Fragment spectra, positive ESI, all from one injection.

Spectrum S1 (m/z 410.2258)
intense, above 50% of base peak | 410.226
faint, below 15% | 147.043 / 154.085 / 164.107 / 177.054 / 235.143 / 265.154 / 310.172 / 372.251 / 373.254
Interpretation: Fragments with one fitting formula: 164.107 C10H14NO+, 154.085 C8H12NO2+. No confident formula. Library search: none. Elutes at 318 s.

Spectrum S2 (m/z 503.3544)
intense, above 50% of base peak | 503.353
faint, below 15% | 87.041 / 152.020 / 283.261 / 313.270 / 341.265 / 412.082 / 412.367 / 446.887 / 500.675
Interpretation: Tentative composition C25H52NaO8+. This ion alone may not settle the call. Elutes at 569 s.

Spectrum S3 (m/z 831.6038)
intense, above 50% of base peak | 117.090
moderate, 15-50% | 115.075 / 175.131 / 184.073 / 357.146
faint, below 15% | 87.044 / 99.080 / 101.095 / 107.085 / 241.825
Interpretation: Tentative composition C42H87O15+. This ion alone may not settle the call. Elutes at 577 s.
Peaks:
- 184.073 C9H12O4+•
- 175.131 C9H19O3+
- 117.090 C6H13O2+
- 115.075 C6H11O2+
- 107.085 C8H11+
- 101.095 C6H13O+
- 99.080 C6H11O+
- 87.044 C4H7O2+

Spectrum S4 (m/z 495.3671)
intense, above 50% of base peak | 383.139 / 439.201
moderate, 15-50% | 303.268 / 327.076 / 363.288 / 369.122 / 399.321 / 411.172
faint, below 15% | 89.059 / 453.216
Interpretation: The ion is C29H51O6+. A better scan would help confirm this. Some main peaks are unassigned, so the spectrum may be mixed. Elutes at 672 s.

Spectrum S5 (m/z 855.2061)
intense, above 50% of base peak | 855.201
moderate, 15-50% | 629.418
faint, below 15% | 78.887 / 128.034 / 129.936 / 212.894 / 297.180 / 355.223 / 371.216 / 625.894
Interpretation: Fragments with one fitting formula: 128.034 C5H6NO3+. No confident formula. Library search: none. Elutes at 740 s.

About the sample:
Source given for the study: environmental samples
MS platform: LTQ Orbitrap Elite
Study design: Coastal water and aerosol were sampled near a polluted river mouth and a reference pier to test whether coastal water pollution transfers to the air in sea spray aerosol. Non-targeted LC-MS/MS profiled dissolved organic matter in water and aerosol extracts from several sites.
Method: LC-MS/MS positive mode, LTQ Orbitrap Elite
Latitude and longitude as deposited: 32.63 N, 117.14 W
Material: seawater or river water
Extract: PPL solid-phase extraction
Setting: surf zone
Study: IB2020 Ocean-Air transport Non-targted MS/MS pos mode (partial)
